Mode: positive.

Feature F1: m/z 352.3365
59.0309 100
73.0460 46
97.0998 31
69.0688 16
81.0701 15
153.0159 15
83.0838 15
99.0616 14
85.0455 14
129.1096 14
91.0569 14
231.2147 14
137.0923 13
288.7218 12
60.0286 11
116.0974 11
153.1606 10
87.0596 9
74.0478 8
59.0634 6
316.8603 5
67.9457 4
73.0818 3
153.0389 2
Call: Fragments with one fitting formula: 97.0998 C7H13+, 83.0838 C6H11+, 81.0701 C6H9+, 69.0688 C5H9+. No formula scored well. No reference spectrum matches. RT = 0.9 min

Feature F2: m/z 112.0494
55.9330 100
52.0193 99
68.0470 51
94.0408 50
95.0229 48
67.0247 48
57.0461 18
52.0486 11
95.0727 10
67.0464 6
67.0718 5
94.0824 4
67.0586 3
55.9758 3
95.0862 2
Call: Ion C4H6N3O+, likely [M+H]+ of C4H5N3O; structure open. RT = 2.2 min

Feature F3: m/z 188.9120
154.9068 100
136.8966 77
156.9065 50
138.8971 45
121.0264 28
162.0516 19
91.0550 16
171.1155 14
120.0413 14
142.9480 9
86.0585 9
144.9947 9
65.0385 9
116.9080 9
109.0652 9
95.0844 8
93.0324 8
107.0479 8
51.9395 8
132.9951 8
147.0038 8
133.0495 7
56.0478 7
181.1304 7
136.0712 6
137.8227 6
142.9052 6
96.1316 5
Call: Likely inorganic or metal-containing ion. RT = 4.3 min

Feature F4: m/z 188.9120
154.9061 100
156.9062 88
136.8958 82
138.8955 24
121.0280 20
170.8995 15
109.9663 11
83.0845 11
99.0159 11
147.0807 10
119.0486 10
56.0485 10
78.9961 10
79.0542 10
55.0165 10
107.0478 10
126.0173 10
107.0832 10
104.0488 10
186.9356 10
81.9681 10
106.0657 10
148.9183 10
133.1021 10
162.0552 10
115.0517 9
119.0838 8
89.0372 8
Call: Likely inorganic or metal-containing ion. RT = 3.5 min

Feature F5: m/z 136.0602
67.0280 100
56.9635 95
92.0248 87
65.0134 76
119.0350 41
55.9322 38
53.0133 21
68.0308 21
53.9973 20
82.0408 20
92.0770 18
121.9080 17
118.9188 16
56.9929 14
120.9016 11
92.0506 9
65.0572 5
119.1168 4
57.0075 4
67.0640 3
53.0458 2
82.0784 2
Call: Ion formula C5H6N5+; adduct and structure open. RT = 2.4 min

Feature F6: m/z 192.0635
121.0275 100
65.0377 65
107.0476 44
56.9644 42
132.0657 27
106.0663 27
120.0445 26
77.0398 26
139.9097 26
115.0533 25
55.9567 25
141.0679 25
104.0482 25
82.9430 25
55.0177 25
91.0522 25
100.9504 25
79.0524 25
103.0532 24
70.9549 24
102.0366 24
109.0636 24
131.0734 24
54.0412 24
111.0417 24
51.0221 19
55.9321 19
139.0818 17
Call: Ion formula probably C10H10NO3+. RT = 4.1 min

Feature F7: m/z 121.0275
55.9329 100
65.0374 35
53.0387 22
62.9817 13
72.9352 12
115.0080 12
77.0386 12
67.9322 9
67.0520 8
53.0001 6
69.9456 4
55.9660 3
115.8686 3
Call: Ion formula C7H5O2+; adduct and structure open. A better scan would help confirm this. Much of the strong signal is not assigned to this ion. RT = 0.5 min

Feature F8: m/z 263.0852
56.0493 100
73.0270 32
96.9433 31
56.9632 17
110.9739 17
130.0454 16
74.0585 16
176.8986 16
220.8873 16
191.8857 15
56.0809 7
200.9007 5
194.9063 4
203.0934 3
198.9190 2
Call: Ion C9H15N2O7+, likely [M+H]+ of C9H14N2O7; structure open. Likely class: Carboxylic acids and derivatives. A better scan would help confirm this. RT = 1.5 min.
Peaks: 56.0493 C3H6N+; 73.0270 C3H5O2+; 74.0585 C3H8NO+
Ranked candidates for C9H14N2O7 [M+H]+: O=CN(CCN(CC(=O)O)CC(=O)O)CC(=O)O (in silico) (0.14); not listed (0.86)

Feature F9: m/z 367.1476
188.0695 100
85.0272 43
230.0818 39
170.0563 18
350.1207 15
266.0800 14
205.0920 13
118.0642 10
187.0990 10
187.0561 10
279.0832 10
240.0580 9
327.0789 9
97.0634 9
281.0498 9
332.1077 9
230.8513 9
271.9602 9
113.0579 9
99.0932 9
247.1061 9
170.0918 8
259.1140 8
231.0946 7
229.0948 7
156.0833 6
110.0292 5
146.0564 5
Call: Ion formula probably C17H23N2O7+. RT = 3.7 min.
Peaks: 85.0272 C4H5O2+; 97.0634 C6H9O+; 113.0579 C6H9O2+; 118.0642 C8H8N+; 170.0563 C8H10O4+•; 188.0695 C11H10NO2+; 229.0948 C13H13N2O2+; 230.0818 C16H10N2+•; 231.0946 C9H15N2O5+; 247.1061 C13H15N2O3+; 259.1140 C12H19O6+; 266.0800 C16H12NO3+; 279.0832 C14H15O6+ (loss of C3H8N2O); 350.1207 C17H20NO7+ (loss of NH3)

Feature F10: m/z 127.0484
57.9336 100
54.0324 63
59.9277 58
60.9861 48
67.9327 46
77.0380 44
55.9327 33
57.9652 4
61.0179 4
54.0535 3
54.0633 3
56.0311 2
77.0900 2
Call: Ion formula C5H7N2O2+; adduct and structure open. A better scan would help confirm this. Much of the strong signal is not assigned to this ion. RT = 3.0 min

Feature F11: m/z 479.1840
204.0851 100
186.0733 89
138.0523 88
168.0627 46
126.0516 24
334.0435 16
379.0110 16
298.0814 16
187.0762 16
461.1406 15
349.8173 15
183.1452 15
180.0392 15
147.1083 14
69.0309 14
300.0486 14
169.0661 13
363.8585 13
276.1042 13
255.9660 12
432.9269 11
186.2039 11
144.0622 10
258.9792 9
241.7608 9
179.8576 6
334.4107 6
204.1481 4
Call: Ion C19H31N2O12+, likely [M+H]+ of C19H30N2O12; structure open. RT = 3.1 min

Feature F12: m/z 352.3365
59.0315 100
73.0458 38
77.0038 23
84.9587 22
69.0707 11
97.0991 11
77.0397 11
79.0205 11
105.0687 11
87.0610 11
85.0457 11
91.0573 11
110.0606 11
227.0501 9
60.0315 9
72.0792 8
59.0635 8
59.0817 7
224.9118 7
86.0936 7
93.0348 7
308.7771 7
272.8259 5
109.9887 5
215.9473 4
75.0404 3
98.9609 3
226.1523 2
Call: Fragments with one fitting formula: 105.0687 C8H9+, 72.0792 C4H10N+. No formula scored well. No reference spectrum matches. RT = 4.4 min

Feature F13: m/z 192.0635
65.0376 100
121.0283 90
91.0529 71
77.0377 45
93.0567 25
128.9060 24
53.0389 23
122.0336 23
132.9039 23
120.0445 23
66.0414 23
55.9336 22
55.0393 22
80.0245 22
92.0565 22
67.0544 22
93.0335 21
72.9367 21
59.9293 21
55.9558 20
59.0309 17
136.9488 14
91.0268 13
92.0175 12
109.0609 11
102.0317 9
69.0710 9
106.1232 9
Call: Ion C10H10NO3+, likely [M+H]+ of C10H9NO3; structure open. RT = 4.9 min.
Peaks: 53.0389 C4H5+; 65.0376 C5H5+; 67.0544 C5H7+; 77.0377 C6H5+; 80.0245 C5H4O+•; 91.0529 C7H7+; 93.0335 C6H5O+ (loss of C4H5NO2); 93.0567 C6H7N+•; 121.0283 C7H5O2+ (loss of C3H5NO)

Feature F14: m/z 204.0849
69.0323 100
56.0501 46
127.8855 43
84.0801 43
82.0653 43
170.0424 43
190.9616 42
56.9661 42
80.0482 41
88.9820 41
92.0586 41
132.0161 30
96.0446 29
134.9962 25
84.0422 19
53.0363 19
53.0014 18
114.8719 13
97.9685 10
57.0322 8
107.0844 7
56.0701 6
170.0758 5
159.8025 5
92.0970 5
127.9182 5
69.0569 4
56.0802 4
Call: Ion C8H14NO5+, likely [M+H]+ of C8H13NO5; structure open. RT = 2.9 min

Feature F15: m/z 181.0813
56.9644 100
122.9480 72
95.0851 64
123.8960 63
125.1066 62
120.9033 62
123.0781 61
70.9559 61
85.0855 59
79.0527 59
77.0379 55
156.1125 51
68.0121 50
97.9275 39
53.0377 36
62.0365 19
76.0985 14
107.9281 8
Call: Fragments with one fitting formula: 95.0851 C7H11+, 53.0377 C4H5+. No formula scored well. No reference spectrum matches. RT = 4.7 min

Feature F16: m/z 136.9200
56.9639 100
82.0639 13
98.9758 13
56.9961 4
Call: Likely inorganic or metal-containing ion. RT = 1.6 min

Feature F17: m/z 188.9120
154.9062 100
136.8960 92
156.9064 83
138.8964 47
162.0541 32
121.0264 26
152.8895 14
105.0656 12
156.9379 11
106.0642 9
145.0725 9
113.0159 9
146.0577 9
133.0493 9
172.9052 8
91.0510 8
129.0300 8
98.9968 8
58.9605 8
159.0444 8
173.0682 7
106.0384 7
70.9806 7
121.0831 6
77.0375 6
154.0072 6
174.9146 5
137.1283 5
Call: Likely inorganic or metal-containing ion. RT = 4.8 min

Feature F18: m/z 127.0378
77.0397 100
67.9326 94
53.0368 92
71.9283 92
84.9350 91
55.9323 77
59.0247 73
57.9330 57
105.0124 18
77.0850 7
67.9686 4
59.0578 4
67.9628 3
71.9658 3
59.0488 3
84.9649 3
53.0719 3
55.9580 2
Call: Ion formula probably C6H7O3+. Much of the strong signal is not assigned to this ion. RT = 5.1 min

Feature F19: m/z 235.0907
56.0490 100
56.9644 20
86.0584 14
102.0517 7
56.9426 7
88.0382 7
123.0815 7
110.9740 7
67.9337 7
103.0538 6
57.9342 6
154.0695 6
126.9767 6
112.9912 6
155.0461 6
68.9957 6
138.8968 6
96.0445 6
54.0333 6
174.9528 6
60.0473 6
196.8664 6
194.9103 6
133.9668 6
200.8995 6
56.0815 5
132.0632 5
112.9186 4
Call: [M+H]+ of C8H14N2O6; best candidate, uncertain: Ethylenediaminetriacetic acid, O=C(O)CNCCN(CC(=O)O)CC(=O)O. Likely class: Carboxylic acids and derivatives. RT = 2.3 min.
Peaks: 54.0333 C3H4N+; 56.0490 C3H6N+; 68.9957 C3HO2+; 86.0584 C4H8NO+; 88.0382 C3H6NO2+; 96.0445 C5H6NO+; 154.0695 C4H12NO5+ (loss of C4H3NO)
Ranked candidates for C8H14N2O6 [M+H]+: Ethylenediaminetriacetic acid, O=C(O)CNCCN(CC(=O)O)CC(=O)O (0.52); 2-amino-4-[bis(carboxymethyl)amino]butanoic acid, NC(CCN(CC(=O)O)CC(=O)O)C(=O)O (0.03); not listed (0.45)

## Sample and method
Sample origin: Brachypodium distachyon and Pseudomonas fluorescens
Acquired on: 6520 Quadrupole Time-of-Flight LC/MS
Study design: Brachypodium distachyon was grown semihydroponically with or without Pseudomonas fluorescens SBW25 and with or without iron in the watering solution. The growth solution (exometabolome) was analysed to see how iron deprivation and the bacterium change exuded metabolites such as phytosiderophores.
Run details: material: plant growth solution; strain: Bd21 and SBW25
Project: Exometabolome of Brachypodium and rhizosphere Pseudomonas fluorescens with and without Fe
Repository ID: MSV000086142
